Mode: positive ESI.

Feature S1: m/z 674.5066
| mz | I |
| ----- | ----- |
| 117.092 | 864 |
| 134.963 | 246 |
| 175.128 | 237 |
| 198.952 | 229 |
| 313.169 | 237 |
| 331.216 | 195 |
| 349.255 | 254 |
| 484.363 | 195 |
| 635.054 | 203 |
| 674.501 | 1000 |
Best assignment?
Composition C33H72NO12+; not identified further. A better scan would help confirm this. Retention 5.3 min.

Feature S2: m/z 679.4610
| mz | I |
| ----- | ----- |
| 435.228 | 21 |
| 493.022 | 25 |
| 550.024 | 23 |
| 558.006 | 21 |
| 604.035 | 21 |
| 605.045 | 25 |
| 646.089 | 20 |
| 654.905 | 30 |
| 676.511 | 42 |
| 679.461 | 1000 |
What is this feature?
Ion formula probably C33H68NaO12+. This ion alone may not settle the call. Retention 5.4 min.

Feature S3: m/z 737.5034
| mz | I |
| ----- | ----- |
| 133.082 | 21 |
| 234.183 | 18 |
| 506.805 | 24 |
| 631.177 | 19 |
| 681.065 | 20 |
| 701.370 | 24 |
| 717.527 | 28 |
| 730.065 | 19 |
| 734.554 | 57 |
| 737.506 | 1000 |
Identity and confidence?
Composition C36H74NaO13+; not identified further. This ion alone may not settle the call. Retention 5.6 min.

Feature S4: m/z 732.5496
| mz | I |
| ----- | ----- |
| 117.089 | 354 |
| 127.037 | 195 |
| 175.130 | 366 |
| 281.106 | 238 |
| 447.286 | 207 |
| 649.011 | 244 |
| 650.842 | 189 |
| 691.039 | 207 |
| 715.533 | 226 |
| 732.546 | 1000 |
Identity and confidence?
Ion formula probably C36H78NO13+. A better scan would help confirm this. Some main peaks are unassigned, so the spectrum may be mixed. Retention 5.6 min.

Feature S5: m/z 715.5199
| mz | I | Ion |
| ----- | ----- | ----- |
| 117.091 | 1000 | C6H13O2+ |
| 133.965 | 96 |  |
| 135.104 | 96 |  |
| 175.130 | 427 |  |
| 205.087 | 102 |  |
| 233.171 | 192 |  |
| 349.256 | 120 | C18H37O6+ |
| 465.347 | 120 |  |
| 599.451 | 90 | C34H63O8+ |
| 715.511 | 240 | C36H75O13+ precursor |
Annotation?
Likely PPG (12), CC(O)COC(C)COC(C)COC(C)COC(C)COC(C)COC(C)COC(C)COC(C)COC(C)COC(C)COC(C)CO (C36H74O13, [M+H]+). Class: Organooxygen compounds. Confidence 0.83. Retention 5.6 min.
Possible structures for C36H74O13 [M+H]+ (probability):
  PPG (12), CC(O)COC(C)COC(C)COC(C)COC(C)COC(C)COC(C)COC(C)COC(C)COC(C)COC(C)COC(C)CO (83%)
  something else (17%)

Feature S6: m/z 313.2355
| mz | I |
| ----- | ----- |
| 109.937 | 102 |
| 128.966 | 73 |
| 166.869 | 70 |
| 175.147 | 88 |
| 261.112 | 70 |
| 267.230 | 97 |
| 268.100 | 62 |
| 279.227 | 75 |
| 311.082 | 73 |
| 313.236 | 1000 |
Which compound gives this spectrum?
Ion formula probably C18H33O4+. A better scan would help confirm this. Retention 5.7 min.

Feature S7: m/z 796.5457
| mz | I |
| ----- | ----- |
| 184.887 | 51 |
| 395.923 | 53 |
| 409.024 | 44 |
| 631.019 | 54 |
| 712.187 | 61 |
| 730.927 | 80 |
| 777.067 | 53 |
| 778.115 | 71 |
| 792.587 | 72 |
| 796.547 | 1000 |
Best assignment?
Ion formula probably C42H80NNaO9P+. This ion alone may not settle the call. Retention 5.9 min.

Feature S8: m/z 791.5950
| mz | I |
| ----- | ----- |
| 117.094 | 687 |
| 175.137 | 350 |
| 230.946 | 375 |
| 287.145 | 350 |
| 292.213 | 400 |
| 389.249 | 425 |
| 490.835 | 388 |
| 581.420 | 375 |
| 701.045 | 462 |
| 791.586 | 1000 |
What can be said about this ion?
Ion formula probably C42H84N2O9P+. A better scan would help confirm this. Retention 5.9 min.

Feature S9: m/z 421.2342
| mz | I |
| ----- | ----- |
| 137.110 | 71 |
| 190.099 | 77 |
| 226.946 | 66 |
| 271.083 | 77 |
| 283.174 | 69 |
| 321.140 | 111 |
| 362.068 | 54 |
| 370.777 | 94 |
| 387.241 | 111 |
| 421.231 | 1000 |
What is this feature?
Ion formula probably C18H39NaO7P+. A better scan would help confirm this. Retention 6.2 min.

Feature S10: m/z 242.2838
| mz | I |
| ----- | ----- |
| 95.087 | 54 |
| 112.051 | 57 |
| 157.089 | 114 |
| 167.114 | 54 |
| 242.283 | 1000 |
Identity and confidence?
Composition C16H36N+; not identified further. Retention 6.2 min.

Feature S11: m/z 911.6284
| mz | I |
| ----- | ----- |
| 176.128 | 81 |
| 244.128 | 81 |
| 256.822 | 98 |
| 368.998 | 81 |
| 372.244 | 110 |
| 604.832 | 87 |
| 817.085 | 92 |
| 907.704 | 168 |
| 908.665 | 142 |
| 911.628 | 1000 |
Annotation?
Ion formula probably C45H92NaO16+. This ion alone may not settle the call. Retention 6.4 min.

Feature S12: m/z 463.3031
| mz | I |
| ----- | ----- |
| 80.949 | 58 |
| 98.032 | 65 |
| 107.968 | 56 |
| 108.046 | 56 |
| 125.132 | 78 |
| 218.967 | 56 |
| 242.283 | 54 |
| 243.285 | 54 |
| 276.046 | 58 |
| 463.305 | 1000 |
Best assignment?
Ion formula probably C25H44NaO6+. This ion alone may not settle the call. Retention 6.5 min.

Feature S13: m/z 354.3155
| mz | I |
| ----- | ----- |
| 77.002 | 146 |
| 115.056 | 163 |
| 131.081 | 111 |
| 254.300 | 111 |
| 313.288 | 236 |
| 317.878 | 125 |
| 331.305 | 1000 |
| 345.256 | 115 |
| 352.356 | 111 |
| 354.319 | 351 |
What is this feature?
By mass alone: 131.081 C5H11N2O2+. Retention 6.6 min.

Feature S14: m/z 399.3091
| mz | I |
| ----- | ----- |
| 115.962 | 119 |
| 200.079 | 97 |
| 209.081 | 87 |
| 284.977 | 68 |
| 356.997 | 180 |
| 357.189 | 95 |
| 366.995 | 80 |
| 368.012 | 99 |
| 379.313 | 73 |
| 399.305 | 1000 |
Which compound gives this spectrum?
Ion formula probably C21H44NaO5+. This ion alone may not settle the call. Retention 6.7 min.

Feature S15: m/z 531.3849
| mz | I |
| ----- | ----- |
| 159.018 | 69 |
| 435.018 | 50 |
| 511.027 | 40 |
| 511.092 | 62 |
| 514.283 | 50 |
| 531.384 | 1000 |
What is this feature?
Ion formula probably C27H56NaO8+. This ion alone may not settle the call. Retention 6.7 min.

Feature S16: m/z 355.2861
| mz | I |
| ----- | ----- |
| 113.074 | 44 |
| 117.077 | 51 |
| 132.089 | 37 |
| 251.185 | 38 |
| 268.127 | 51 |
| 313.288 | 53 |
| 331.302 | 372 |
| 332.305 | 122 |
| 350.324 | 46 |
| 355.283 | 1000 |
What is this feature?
Composition C21H39O4+; not identified further. A better scan would help confirm this. Retention 6.8 min.

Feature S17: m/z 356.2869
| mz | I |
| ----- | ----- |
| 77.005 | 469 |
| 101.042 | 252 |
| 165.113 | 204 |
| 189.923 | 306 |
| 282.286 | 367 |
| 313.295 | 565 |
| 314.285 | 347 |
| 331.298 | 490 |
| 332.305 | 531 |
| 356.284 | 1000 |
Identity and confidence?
Losses from the precursor: C2H2O3 to 282.286. Retention 6.9 min.

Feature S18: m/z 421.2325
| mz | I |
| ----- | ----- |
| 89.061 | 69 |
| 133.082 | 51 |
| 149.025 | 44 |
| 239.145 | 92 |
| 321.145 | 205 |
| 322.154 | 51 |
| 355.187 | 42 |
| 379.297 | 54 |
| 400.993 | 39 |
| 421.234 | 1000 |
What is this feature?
Likely Tri(butoxyethyl)phosphate, CCCCOCCOP(=O)(OCCOCCCC)OCCOCCCC (C18H39O7P, [M+Na]+). Retention 6.9 min.

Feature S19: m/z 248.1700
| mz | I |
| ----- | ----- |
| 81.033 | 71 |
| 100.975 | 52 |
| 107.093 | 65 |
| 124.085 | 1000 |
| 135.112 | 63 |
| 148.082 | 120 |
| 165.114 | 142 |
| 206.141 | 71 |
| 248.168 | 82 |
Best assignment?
Ion formula probably C12H19N6+. The selected precursor is its M+1 isotope peak. Retention 7.0 min.

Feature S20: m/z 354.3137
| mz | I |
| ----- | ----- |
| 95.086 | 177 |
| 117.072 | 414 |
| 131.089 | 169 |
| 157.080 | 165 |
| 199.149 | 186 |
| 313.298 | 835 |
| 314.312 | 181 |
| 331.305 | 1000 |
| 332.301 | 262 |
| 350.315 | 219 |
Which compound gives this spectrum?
By mass alone: 95.086 C7H11+. Retention 7.0 min.

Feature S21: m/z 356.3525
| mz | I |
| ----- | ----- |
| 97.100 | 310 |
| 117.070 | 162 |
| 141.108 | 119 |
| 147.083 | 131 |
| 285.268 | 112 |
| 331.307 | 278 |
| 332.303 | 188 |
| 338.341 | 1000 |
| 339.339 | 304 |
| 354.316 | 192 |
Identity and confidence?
Ion C22H46NO2+, likely [M+H]+ of C22H45NO2; structure open. Retention 7.2 min.

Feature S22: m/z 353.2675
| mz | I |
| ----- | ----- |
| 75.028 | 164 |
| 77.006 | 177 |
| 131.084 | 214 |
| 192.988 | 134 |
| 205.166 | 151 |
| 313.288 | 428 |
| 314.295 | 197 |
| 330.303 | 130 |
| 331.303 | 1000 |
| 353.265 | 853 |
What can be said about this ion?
Ion formula probably C19H38NaO4+. This ion alone may not settle the call. Some main peaks are unassigned, so the spectrum may be mixed. Retention 7.2 min.

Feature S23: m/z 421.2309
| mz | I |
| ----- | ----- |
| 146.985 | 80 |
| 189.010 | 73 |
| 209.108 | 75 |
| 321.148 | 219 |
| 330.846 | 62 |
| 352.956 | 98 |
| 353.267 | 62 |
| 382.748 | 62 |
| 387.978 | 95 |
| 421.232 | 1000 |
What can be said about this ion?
Composition C18H39NaO7P+; not identified further. A better scan would help confirm this. Retention 7.3 min.

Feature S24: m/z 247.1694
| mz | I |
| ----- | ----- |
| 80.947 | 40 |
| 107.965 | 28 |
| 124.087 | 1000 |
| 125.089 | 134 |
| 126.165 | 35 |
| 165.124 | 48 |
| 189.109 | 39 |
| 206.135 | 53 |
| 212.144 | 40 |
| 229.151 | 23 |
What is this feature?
Ion formula probably C16H23O2+. A better scan would help confirm this. Some main peaks are unassigned, so the spectrum may be mixed. Retention 7.4 min.

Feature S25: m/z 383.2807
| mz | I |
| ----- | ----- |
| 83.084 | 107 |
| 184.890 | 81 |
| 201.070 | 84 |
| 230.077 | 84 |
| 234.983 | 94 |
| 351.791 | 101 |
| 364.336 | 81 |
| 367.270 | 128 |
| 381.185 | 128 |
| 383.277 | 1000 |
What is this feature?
Ion formula probably C22H39O5+. A better scan would help confirm this. Retention 7.5 min.

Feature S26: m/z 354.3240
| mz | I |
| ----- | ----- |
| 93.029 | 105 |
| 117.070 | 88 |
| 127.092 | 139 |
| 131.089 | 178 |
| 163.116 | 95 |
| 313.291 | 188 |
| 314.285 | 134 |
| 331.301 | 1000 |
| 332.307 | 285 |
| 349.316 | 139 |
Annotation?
By mass alone: 117.070 C9H9+. Retention 7.5 min.

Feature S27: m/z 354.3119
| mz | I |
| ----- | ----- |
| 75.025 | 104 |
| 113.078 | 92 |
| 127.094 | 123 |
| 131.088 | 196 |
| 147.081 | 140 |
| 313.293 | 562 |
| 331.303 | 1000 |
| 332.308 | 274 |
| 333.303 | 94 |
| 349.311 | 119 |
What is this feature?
No annotation. Retention 7.5 min.

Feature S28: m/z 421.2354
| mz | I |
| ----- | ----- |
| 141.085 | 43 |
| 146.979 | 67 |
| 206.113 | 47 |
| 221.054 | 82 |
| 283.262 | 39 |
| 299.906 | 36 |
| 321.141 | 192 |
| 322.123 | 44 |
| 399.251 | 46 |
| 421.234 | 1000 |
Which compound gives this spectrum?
Ion formula probably C18H39NaO7P+. A better scan would help confirm this. Retention 7.6 min.

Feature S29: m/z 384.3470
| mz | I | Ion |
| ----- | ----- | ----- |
| 95.088 | 82 |  |
| 109.104 | 67 |  |
| 113.134 | 77 |  |
| 257.269 | 70 |  |
| 303.292 | 127 | C21H37N+• |
| 319.328 | 70 |  |
| 321.318 | 113 |  |
| 338.342 | 1000 | C22H44NO+ |
| 339.347 | 228 |  |
| 382.386 | 103 |  |
Annotation?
Ion C23H46NO3+, likely [M+H]+ of C23H45NO3; structure open. Confidence 0.81. Retention 7.7 min.

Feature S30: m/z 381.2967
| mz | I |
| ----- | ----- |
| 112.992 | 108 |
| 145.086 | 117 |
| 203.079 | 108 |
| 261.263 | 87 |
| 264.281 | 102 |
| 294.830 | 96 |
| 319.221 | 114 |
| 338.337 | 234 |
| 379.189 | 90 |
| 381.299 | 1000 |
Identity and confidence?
Ion formula probably C21H42NaO4+. A better scan would help confirm this. Retention 7.8 min.

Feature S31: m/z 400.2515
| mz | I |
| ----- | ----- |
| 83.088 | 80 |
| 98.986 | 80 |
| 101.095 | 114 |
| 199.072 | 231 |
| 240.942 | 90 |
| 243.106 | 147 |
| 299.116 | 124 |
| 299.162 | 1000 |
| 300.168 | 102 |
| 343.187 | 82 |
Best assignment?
Likely Tri(butoxyethyl)phosphate, CCCCOCCOP(=O)(OCCOCCCC)OCCOCCCC (C18H39O7P, [M+H]+). The selected precursor is its M+1 isotope peak. Confidence 0.73. Retention 8.0 min.

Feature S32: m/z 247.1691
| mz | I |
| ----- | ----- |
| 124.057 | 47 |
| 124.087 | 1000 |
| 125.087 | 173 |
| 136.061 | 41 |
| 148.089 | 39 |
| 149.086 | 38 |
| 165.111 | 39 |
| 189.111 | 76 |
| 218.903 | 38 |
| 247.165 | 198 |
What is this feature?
Possibly a dimer of the ion at 124.087. Ranked ion formulas (unconfirmed): C16H23O2+ (score 0.13, explains 26%). Retention 8.0 min.

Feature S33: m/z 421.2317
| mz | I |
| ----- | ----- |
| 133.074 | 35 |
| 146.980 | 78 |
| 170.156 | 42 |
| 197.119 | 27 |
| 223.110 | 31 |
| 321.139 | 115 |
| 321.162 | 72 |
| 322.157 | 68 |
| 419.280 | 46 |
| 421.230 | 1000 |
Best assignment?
Ion formula probably C18H39NaO7P+. Retention 8.3 min.

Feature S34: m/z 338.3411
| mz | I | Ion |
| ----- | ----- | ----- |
| 83.085 | 45 | C6H11+ |
| 95.088 | 53 |  |
| 97.101 | 59 | C7H13+ |
| 111.079 | 58 |  |
| 123.118 | 55 |  |
| 268.262 | 42 | C17H34NO+ |
| 303.305 | 85 | C22H39+ |
| 321.314 | 172 | C22H41O+ |
| 322.318 | 62 |  |
| 338.342 | 1000 | C22H44NO+ precursor |
Identity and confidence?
Tentatively the lipid FA 22:1 amide (C22H43NO, [M+H]+). Confidence 0.56. Retention 8.4 min.

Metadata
Mass spectrometer: maXis
Study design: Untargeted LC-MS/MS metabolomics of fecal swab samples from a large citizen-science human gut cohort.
Run type: blank
Dataset: AmericanGut3K dataset
Keywords: Fecal
Repository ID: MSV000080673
